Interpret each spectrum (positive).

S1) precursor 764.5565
Mz 113.0601 Int 100.0 "C6H9O2+",
Mz 133.0861 Int 50.8,
Mz 227.2005 Int 26.0 "C14H27O2+",
Mz 117.0914 Int 25.2 "C6H13O2+",
Mz 115.0757 Int 21.7 "C6H11O2+",
Mz 149.0234 Int 16.1,
Mz 173.0596 Int 15.0,
Mz 228.2038 Int 11.6,
Mz 175.0759 Int 10.3 "C11H11O2+",
Mz 299.0620 Int 9.3
Result: Tentative composition C44H79NO7P+. Elutes at 1821 s.

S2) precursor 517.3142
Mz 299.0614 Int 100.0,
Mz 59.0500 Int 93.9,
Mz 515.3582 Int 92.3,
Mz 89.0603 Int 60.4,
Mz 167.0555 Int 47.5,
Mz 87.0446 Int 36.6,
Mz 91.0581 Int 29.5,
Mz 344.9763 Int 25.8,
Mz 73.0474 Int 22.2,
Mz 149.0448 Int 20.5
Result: By mass alone: 89.0603 C4H9O2+, 87.0446 C4H7O2+, 59.0500 C3H7O+. Possible markers: 89.0603 (polyethylene glycol unit). Elutes at 1822 s.

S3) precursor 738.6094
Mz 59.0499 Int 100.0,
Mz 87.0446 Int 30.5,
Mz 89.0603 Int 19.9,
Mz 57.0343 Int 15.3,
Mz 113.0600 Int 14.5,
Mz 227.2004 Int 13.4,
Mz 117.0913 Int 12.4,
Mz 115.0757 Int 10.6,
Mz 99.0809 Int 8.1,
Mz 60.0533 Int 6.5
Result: By mass alone: 89.0603 C4H9O2+, 87.0446 C4H7O2+, 59.0499 C3H7O+, 57.0343 C3H5O+. Possible markers: 89.0603 (polyethylene glycol unit). Tentative formulas, best first: C40H84NO10+ (93% of fragment height); C47H80NO5+ (93% of fragment height). Elutes at 1823 s.

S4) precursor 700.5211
Mz 255.2318 Int 100.0 "C16H31O2+",
Mz 227.2006 Int 74.2 "C14H27O2+",
Mz 89.0603 Int 56.2 "C4H9O2+",
Mz 59.0500 Int 56.2 "C3H7O+",
Mz 113.0601 Int 32.3 "C6H9O2+",
Mz 103.0758 Int 23.3 "C5H11O2+",
Mz 256.2351 Int 18.8,
Mz 87.0447 Int 18.5 "C4H7O2+",
Mz 133.0861 Int 17.4,
Mz 101.0602 Int 12.5 "C5H9O2+"
Result: Tentative composition C35H74NO12+. Elutes at 1823 s.
Structure candidates for C35H70O12 [M+NH4]+, most likely first: CCCCCCCCCCCCCC(=O)OCCOCCOCCOCCOCCOCCOCCOCCOCCOCCOC, p=0.29 | other, p=0.71

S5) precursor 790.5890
Mz 59.0500 Int 100.0 "C3H7O+",
Mz 89.0603 Int 88.0 "C4H9O2+",
Mz 113.0600 Int 78.6 "C6H9O2+",
Mz 255.2317 Int 30.4 "C16H31O2+",
Mz 87.0446 Int 28.6 "C4H7O2+",
Mz 133.0861 Int 27.2,
Mz 105.0339 Int 26.4 "C7H5O+",
Mz 227.2005 Int 20.7 "C14H27O2+",
Mz 117.0913 Int 15.1 "C6H13O2+",
Mz 73.0291 Int 13.6 "C3H5O2+"
Result: Tentative composition C39H84NO14+. The call may need more than this one scan. Elutes at 1824 s.
Structure candidates for C39H80O14 [M+NH4]+, most likely first: CCCCCCCCCCCCCOCCOCCOCCOCCOCCOCCOCCOCCOCCOCCOCCOCCOCCO, p=0.12 | other, p=0.88

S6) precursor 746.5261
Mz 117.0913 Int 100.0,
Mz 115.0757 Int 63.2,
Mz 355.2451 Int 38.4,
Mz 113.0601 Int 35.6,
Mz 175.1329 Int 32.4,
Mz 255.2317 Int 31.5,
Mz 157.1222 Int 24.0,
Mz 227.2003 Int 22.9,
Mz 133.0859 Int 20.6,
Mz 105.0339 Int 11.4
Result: Tentative formulas, best first: C40H77NO9P+ (93% of fragment height); C43H72NO9+ (87% of fragment height). Elutes at 1824 s.

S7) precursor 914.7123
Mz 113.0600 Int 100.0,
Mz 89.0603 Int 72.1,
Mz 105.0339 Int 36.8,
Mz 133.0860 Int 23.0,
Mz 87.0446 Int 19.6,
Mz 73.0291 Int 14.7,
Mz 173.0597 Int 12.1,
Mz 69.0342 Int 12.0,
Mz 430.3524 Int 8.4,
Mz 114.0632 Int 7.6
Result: By mass alone: 89.0603 C4H9O2+, 87.0446 C4H7O2+, 73.0291 C3H5O2+. Possible markers: 89.0603 (polyethylene glycol unit). Elutes at 1824 s.

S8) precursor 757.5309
Mz 59.0500 Int 100.0 "C3H7O+",
Mz 89.0603 Int 78.6 "C4H9O2+",
Mz 255.2317 Int 67.3 "C16H31O2+",
Mz 113.0600 Int 61.0 "C6H9O2+",
Mz 87.0447 Int 32.1 "C4H7O2+",
Mz 105.0339 Int 25.6 "C7H5O+",
Mz 133.0861 Int 24.9,
Mz 57.0343 Int 22.3 "C3H5O+",
Mz 227.2003 Int 22.1 "C14H27O2+",
Mz 101.0602 Int 19.3 "C5H9O2+"
Result: Tentative composition C38H77O14+. Another ion of the same compound would help confirm this. Elutes at 1826 s.

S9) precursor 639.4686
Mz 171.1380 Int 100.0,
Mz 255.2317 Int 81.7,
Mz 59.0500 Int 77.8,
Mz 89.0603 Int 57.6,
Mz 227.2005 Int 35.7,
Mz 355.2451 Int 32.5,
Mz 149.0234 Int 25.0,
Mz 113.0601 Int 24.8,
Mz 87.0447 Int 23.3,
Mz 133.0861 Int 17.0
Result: By mass alone: 89.0603 C4H9O2+, 87.0447 C4H7O2+, 59.0500 C3H7O+. Possible markers: 89.0603 (polyethylene glycol unit). Tentative formulas, best first: C33H67O11+ (90% of fragment height). Elutes at 1826 s.

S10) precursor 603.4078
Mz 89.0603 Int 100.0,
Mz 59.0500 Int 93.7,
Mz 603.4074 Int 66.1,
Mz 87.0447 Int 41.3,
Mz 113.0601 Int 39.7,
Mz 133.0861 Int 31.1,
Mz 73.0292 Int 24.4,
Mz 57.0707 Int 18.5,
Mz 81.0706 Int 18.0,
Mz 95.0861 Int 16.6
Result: By mass alone: 89.0603 C4H9O2+, 87.0447 C4H7O2+, 81.0706 C6H9+, 73.0292 C3H5O2+, 59.0500 C3H7O+, 57.0707 C4H9+. Possible markers: 89.0603 (polyethylene glycol unit). Tentative formulas, best first: C32H59O10+ (93% of fragment height). Elutes at 1827 s.

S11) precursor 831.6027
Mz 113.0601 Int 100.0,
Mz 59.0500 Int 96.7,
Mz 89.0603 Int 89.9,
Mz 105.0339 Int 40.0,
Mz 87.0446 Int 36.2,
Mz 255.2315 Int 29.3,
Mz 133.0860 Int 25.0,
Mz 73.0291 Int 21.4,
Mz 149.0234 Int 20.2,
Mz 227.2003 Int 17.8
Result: By mass alone: 89.0603 C4H9O2+, 87.0446 C4H7O2+, 73.0291 C3H5O2+, 59.0500 C3H7O+. Possible markers: 89.0603 (polyethylene glycol unit). Elutes at 1828 s.

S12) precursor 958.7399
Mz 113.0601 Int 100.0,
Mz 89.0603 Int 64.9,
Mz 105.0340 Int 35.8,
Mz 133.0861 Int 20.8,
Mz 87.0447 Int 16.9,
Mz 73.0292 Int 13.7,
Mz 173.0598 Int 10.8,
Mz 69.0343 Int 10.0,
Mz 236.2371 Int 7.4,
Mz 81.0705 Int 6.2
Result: By mass alone: 89.0603 C4H9O2+, 87.0447 C4H7O2+, 81.0705 C6H9+, 73.0292 C3H5O2+. Possible markers: 89.0603 (polyethylene glycol unit). Elutes at 1830 s.

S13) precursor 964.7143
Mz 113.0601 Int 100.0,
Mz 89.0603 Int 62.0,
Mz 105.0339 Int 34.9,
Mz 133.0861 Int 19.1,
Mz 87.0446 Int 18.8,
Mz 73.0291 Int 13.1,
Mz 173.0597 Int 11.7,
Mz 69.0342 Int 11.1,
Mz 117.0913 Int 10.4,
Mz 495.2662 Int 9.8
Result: By mass alone: 89.0603 C4H9O2+, 87.0446 C4H7O2+, 73.0291 C3H5O2+. Possible markers: 89.0603 (polyethylene glycol unit). Elutes at 1833 s.

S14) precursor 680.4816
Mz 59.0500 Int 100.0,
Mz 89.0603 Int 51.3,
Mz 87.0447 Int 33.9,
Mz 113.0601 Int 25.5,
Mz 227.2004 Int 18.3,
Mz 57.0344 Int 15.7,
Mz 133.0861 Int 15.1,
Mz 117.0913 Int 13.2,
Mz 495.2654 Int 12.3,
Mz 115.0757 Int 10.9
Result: By mass alone: 89.0603 C4H9O2+, 87.0447 C4H7O2+, 59.0500 C3H7O+, 57.0344 C3H5O+. Possible markers: 89.0603 (polyethylene glycol unit). Elutes at 1833 s.

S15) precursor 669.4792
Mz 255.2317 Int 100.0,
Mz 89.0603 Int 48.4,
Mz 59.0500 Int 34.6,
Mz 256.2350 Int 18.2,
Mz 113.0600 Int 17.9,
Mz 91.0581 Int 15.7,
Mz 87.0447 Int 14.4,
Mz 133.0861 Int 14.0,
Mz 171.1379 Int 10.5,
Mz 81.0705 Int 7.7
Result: By mass alone: 89.0603 C4H9O2+, 87.0447 C4H7O2+, 81.0705 C6H9+, 59.0500 C3H7O+. Possible markers: 89.0603 (polyethylene glycol unit). Elutes at 1836 s.

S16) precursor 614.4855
Mz 255.2316 Int 100.0 "C16H31O2+",
Mz 227.2005 Int 98.2 "C14H27O2+",
Mz 89.0603 Int 83.7 "C4H9O2+",
Mz 59.0500 Int 66.7 "C3H7O+",
Mz 119.0858 Int 36.2 "C9H11+",
Mz 113.0600 Int 34.5 "C6H9O2+",
Mz 228.2039 Int 33.7,
Mz 133.0860 Int 26.5,
Mz 256.2350 Int 23.0,
Mz 87.0447 Int 22.8 "C4H7O2+"
Result: Ion C31H68NO10+, likely [M+NH4]+ of C31H64O10; structure open. Likely class: Organooxygen compounds. Elutes at 1838 s.
Structure candidates for C31H64O10 [M+NH4]+, most likely first: CCCCCCCCCCCCCOCCOCCOCCOCCOCCOCCOCCOCCOCCO, p=0.38 | CCCCCCCOCCOCCOCCOCCOCCOCCOCCOCCOCCOCCCCCC, p=0.04 | CCCCCCCCOCCOCCOCCOCCOCCOCCOCCOCCOCCOCCCCC, p=0.03 | CC(C)CCCCCCCCCCOCCOCCOCCOCCOCCOCCOCCOCCOCCO, p=0.03 | other, p=0.52

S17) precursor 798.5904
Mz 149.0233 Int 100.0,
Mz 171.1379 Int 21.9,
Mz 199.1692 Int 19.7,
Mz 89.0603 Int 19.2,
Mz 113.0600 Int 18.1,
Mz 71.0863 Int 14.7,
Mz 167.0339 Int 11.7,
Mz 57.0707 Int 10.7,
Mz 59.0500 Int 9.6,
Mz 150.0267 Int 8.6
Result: By mass alone: 89.0603 C4H9O2+, 71.0863 C5H11+, 59.0500 C3H7O+, 57.0707 C4H9+. Possible markers: 89.0603 (polyethylene glycol unit). Elutes at 1840 s.

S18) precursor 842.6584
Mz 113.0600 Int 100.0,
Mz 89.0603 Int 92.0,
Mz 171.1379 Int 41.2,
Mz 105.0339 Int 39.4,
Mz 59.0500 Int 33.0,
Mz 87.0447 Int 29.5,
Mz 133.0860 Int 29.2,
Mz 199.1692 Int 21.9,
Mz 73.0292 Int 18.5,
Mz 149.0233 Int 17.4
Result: By mass alone: 89.0603 C4H9O2+, 87.0447 C4H7O2+, 73.0292 C3H5O2+, 59.0500 C3H7O+. Possible markers: 89.0603 (polyethylene glycol unit). Elutes at 1840 s.

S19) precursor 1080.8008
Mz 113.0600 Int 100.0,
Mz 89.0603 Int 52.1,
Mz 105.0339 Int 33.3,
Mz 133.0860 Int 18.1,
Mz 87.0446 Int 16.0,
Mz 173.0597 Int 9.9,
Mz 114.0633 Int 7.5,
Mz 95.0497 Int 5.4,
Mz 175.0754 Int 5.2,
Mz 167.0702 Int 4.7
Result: By mass alone: 89.0603 C4H9O2+, 87.0446 C4H7O2+. Possible markers: 89.0603 (polyethylene glycol unit). Elutes at 1842 s.

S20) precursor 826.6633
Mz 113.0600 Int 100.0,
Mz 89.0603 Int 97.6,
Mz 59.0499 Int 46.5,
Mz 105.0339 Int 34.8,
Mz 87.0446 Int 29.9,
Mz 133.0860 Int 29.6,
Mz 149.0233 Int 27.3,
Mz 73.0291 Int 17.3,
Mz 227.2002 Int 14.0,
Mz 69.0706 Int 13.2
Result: By mass alone: 89.0603 C4H9O2+, 87.0446 C4H7O2+, 73.0291 C3H5O2+, 69.0706 C5H9+, 59.0499 C3H7O+. Possible markers: 89.0603 (polyethylene glycol unit). Elutes at 1843 s.

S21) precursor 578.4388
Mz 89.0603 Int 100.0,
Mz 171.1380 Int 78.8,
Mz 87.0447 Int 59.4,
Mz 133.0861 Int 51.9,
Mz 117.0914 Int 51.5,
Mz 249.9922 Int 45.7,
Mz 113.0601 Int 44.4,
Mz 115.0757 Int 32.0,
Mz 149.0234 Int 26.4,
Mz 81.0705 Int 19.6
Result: By mass alone: 89.0603 C4H9O2+, 87.0447 C4H7O2+, 81.0705 C6H9+. Possible markers: 89.0603 (polyethylene glycol unit). Elutes at 1844 s.

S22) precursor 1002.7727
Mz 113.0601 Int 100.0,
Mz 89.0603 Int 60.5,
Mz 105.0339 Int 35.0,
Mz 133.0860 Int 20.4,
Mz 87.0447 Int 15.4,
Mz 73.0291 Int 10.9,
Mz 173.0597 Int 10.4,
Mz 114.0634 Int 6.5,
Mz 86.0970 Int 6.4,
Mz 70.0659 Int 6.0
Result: By mass alone: 89.0603 C4H9O2+, 87.0447 C4H7O2+, 86.0970 C5H12N+, 73.0291 C3H5O2+, 70.0659 C4H8N+. Possible markers: 89.0603 (polyethylene glycol unit). Elutes at 1845 s.

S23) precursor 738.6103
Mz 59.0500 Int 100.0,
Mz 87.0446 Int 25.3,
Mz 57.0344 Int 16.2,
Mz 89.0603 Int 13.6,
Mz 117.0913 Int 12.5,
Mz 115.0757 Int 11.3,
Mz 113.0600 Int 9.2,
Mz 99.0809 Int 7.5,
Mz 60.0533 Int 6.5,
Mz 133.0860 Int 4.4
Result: Tentative formulas, best first: C40H84NO10+ (90% of fragment height); C47H80NO5+ (90% of fragment height). If right, neutral C40H83NO10, [M+H]+. Assuming C40H84NO10+: peaks explained: 117.0913 C6H13O2+, 115.0757 C6H11O2+, 113.0600 C6H9O2+, 99.0809 C6H11O+, 87.0446 C4H7O2+, 59.0500 C3H7O+, 57.0344 C3H5O+. Elutes at 1846 s.

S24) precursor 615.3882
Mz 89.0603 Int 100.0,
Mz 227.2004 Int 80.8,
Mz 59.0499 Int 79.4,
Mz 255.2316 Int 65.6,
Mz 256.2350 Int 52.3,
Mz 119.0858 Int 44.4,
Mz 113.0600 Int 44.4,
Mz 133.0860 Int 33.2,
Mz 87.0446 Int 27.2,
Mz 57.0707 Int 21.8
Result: By mass alone: 89.0603 C4H9O2+, 87.0446 C4H7O2+, 59.0499 C3H7O+, 57.0707 C4H9+. Possible markers: 89.0603 (polyethylene glycol unit). Tentative formulas, best first: C36H55O8+ (86% of fragment height); C34H56NaO8+ (90% of fragment height). Elutes at 1847 s.

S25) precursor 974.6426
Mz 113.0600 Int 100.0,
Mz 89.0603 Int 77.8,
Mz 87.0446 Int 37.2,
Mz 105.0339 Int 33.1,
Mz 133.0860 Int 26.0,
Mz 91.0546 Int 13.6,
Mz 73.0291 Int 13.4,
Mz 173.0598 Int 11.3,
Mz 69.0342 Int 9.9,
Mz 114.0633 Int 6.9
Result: By mass alone: 89.0603 C4H9O2+, 87.0446 C4H7O2+, 73.0291 C3H5O2+. Possible markers: 89.0603 (polyethylene glycol unit). Elutes at 1848 s.

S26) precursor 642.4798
Mz 255.2316 Int 100.0 "C16H31O2+",
Mz 89.0603 Int 23.1 "C4H9O2+",
Mz 256.2350 Int 18.4,
Mz 171.1379 Int 8.7 "C10H19O2+",
Mz 133.0860 Int 7.6,
Mz 59.0500 Int 5.7 "C3H7O+",
Mz 87.0445 Int 3.7,
Mz 101.0601 Int 3.3,
Mz 113.0599 Int 3.3,
Mz 71.0863 Int 2.1
Result: Tentatively CCCCCCCCCCCCCC(=O)OCCOCCOCCOCCOCCOCCOCCOCCOCCO or a related isomer (C32H64O11, [M+NH4]+). Likely class: Fatty Acyls. Elutes at 1849 s.
Structure candidates for C32H64O11 [M+NH4]+, most likely first: CCCCCCCCCCCCCC(=O)OCCOCCOCCOCCOCCOCCOCCOCCOCCO, p=0.69 | other, p=0.31

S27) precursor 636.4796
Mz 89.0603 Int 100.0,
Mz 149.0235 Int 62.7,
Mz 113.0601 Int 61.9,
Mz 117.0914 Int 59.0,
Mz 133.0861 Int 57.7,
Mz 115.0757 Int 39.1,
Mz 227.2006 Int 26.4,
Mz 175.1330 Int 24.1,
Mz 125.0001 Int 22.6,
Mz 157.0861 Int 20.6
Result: By mass alone: 89.0603 C4H9O2+. Possible markers: 89.0603 (polyethylene glycol unit). Elutes at 1849 s.

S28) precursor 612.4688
Mz 255.2317 Int 100.0 "C16H31O2+",
Mz 227.2005 Int 55.3 "C14H27O2+",
Mz 59.0500 Int 27.8 "C3H7O+",
Mz 89.0603 Int 21.4 "C4H9O2+",
Mz 256.2350 Int 18.4,
Mz 103.0758 Int 16.5 "C5H11O2+",
Mz 149.0234 Int 13.0,
Mz 157.0860 Int 12.2 "C8H13O3+",
Mz 113.0600 Int 8.1 "C6H9O2+",
Mz 133.0861 Int 7.6
Result: Tentative composition C31H66NO10+. Elutes at 1850 s.
Structure candidates for C31H62O10 [M+NH4]+, most likely first: CCCCCCCCCCCCCC(=O)OCCOCCOCCOCCOCCOCCOCCOCCOC (in silico), p=0.10 | CCCCCCCCCCCC(=O)OCCOCCOCCOCCOCCOCCOCCOCCOC(C)C, p=0.05 | other, p=0.85

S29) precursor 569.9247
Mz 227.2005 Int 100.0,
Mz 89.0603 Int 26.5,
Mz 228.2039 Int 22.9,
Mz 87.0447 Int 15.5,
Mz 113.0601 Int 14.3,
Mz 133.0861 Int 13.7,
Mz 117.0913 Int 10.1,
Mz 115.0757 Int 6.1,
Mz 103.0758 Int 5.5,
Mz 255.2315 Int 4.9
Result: By mass alone: 89.0603 C4H9O2+, 87.0447 C4H7O2+. Possible markers: 89.0603 (polyethylene glycol unit). Elutes at 1850 s.

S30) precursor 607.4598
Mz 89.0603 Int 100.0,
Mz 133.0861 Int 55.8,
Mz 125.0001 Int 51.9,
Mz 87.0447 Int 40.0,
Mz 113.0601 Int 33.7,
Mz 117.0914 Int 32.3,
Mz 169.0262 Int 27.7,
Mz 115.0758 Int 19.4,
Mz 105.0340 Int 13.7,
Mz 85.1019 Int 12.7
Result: By mass alone: 89.0603 C4H9O2+, 87.0447 C4H7O2+, 85.1019 C6H13+. Possible markers: 89.0603 (polyethylene glycol unit). Elutes at 1851 s.

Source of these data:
Sample origin: Theonella swinhoei
MS platform: Q Exactive
Strain: yellow chemotype
Project: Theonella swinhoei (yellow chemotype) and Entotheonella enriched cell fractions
